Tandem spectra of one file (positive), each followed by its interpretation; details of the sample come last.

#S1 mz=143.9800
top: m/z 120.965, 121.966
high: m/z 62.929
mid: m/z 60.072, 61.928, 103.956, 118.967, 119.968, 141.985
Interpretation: Likely inorganic or metal-containing ion. RT = 662 s

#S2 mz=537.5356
top: m/z 282.279 [C18H36NO+]
high: m/z 281.296 [C18H37N2+], 299.306 [C18H39N2O+]
mid: m/z 87.071, 243.883, 283.284, 297.688, 342.996, 460.864, 472.323
Interpretation: [M+H]+ of C34H68N2O2; a weak lead is N-[2-(hexadecanoylamino)ethyl]hexadecanamide, CCCCCCCCCCCCCCCC(=O)NCCNC(=O)CCCCCCCCCCCCCCC or something close to it. Likely class: Fatty Acyls. RT = 669 s.
Candidates for C34H68N2O2 [M+H]+, with the chance of each: N-[2-(hexadecanoylamino)ethyl]hexadecanamide, CCCCCCCCCCCCCCCC(=O)NCCNC(=O)CCCCCCCCCCCCCCC, p=0.66; not listed, p=0.34

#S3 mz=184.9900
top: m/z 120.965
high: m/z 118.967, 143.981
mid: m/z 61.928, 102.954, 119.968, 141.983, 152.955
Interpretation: Likely inorganic or metal-containing ion. RT = 684 s

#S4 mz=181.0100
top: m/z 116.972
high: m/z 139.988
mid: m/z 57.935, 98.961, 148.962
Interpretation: Likely inorganic or metal-containing ion. RT = 686 s

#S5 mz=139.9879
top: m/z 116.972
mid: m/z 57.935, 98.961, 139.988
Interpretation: Likely inorganic or metal-containing ion. RT = 688 s

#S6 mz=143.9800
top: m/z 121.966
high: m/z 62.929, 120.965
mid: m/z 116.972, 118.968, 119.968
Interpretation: Likely inorganic or metal-containing ion. RT = 693 s

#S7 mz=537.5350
top: m/z 282.278 [C18H36NO+]
high: m/z 281.294 [C18H37N2+], 299.306 [C18H39N2O+]
mid: m/z 283.283, 335.017, 404.232, 537.538 [precursor]
Interpretation: [M+H]+ of C34H68N2O2; a weak lead is N-[2-(hexadecanoylamino)ethyl]hexadecanamide, CCCCCCCCCCCCCCCC(=O)NCCNC(=O)CCCCCCCCCCCCCCC or something close to it. RT = 699 s.
Candidates for C34H68N2O2 [M+H]+, with the chance of each: N-[2-(hexadecanoylamino)ethyl]hexadecanamide, CCCCCCCCCCCCCCCC(=O)NCCNC(=O)CCCCCCCCCCCCCCC, p=0.67; not listed, p=0.33

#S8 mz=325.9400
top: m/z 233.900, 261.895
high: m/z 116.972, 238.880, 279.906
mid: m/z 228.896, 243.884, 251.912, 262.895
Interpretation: Likely inorganic or metal-containing ion. RT = 701 s

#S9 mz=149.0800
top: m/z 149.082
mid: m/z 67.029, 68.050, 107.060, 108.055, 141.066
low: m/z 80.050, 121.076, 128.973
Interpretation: Small ions: 80.050 C5H6N+, 68.050 C4H6N+, 67.029 C3H3N2+. RT = 702 s

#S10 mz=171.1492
top: m/z 72.045 [C3H6NO+ (loss of C6H13N)], 89.071 [C3H9N2O+ (loss of C6H10)], 171.149 [precursor]
high: m/z 116.972
mid: m/z 51.922, 55.055 [C4H7+ (loss of C5H12N2O)], 83.086 [C6H11+ (loss of C3H8N2O)], 90.928, 162.037
Interpretation: Likely formula C9H18N2O ([M+H]+, ion C9H19N2O+). RT = 702 s.
Candidates for C9H18N2O [M+H]+, with the chance of each: 3-Cyclohexyl-1,1-dimethylurea, CN(C)C(=O)NC1CCCCC1, p=0.19; not listed, p=0.81

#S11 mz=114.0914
top: m/z 114.091 [precursor]
mid: m/z 69.045, 72.045 [C3H6NO+ (loss of C3H6)], 72.081 [C4H10N+ (loss of C2H2O)], 79.054 [C6H7+ (loss of H2O + NH3)], 86.060 [C4H8NO+ (loss of C2H4)], 96.044, 96.081 [C6H10N+ (loss of H2O)]
low: m/z 55.055 [C4H7+ (loss of C2H5NO)], 58.029 [C2H4NO+ (loss of C4H8)], 58.066 [C3H8N+ (loss of C3H4O)], 60.045 [C2H6NO+ (loss of C4H6)], 66.965, 68.050 [C4H6N+ (loss of C2H6O)], 69.070 [C5H9+ (loss of CH3NO)], 70.066 [C4H8N+ (loss of C2H4O)]
Interpretation: Likely formula C6H11NO ([M+H]+, ion C6H12NO+). RT = 703 s.
Candidates for C6H11NO [M+H]+, with the chance of each: Caprolactam, OC1=NCCCCC1, p=0.28; 3-iminohexan-2-one, CCCC(=N)C(C)=O, p=0.11; 1-imino-4-methylpentan-2-one, CC(C)CC(=O)C=N, p=0.03; not listed, p=0.58

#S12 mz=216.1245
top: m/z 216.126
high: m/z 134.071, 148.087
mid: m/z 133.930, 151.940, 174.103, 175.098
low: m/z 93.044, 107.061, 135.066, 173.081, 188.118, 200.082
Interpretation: Formula candidates: C11H14N5+ (score 0.89, explains 67%). Assuming C11H14N5+: peaks explained: 175.098 C9H11N4+, 174.103 C10H12N3+, 173.081 C9H9N4+, 148.087 C8H10N3+, 135.066 C6H7N4+, 134.071 C7H8N3+, 107.061 C6H7N2+, 93.044 C5H5N2+. RT = 704 s

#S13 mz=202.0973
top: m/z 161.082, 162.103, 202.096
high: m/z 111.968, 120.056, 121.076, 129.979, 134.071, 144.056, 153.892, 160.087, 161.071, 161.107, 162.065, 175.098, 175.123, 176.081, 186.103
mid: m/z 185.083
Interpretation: Losses from the precursor: C2H2O to 160.087. Small ions: 162.103 C9H12N3+, 161.082 C8H9N4+, 160.087 C9H10N3+, 144.056 C8H6N3+, 134.071 C7H8N3+, 121.076 C7H9N2+, 120.056 C6H6N3+. RT = 704 s

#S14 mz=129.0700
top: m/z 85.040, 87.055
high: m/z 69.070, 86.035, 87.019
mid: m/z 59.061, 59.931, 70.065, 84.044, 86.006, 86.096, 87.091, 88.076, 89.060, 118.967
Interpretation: Unknown. RT = 705 s

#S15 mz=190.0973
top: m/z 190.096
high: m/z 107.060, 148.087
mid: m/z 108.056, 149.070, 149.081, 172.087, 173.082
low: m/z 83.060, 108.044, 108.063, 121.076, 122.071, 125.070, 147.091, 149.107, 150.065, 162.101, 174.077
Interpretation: Formula candidates: C10H12N3O+ (score 0.84, explains 44%). If right, neutral C10H11N3O, [M+H]+. Assuming C10H12N3O+: fragment formulas: 172.087 C10H10N3+, 150.065 C7H8N3O+, 149.070 C8H9N2O+, 148.087 C8H10N3+, 147.091 C9H11N2+, 125.070 C6H9N2O+, 122.071 C6H8N3+, 121.076 C7H9N2+, 108.056 C5H6N3+, 108.044 C6H6NO+, 107.060 C6H7N2+, 83.060 C4H7N2+. Losses from the precursor: H2O to 172.087, C2H2O to 148.087, HNCO to 147.091. RT = 705 s

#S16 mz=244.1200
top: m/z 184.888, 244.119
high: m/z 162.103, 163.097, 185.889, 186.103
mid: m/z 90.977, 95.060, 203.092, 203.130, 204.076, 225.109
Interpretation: Small ions: 163.097 C7H15O4+, 162.103 C9H12N3+, 95.060 C5H7N2+. RT = 706 s

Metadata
Organism or sample type: Homo sapiens
Mass spectrometer: Q Exactive
This injection: material: blood plasma; clinical group: healthy baseline; extract: methanol-water (4:1); sampling clock time: 8:05; time: Visit1; method: C18 positive mode Q Exactive
Data set: ONR Primary - Human-Plasma
